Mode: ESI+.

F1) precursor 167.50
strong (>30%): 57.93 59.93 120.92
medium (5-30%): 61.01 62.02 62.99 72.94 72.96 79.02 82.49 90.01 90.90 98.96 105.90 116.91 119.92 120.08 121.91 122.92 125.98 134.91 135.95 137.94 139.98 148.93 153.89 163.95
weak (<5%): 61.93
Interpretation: Likely inorganic or metal-containing ion. A better scan would help confirm this. Eluted at 0.1 min.

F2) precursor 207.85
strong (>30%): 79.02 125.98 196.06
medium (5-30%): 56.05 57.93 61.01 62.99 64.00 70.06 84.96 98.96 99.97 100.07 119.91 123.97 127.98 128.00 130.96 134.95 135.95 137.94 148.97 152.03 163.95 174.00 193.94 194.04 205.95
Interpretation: Likely inorganic or metal-containing ion. A better scan would help confirm this. Eluted at 0.0 min.

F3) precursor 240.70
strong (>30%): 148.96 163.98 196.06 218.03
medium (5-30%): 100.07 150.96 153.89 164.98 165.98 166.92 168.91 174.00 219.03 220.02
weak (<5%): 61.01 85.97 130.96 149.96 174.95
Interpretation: Likely inorganic or metal-containing ion. A better scan would help confirm this. Eluted at 0.2 min.

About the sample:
Source: Brachypodium distachyon
Instrument: TripleTOF 6600
Preparation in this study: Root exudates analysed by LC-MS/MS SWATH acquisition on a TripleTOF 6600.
Method: LC-MS/MS SWATH, TripleTOF 6600
Material: root exudate
Title: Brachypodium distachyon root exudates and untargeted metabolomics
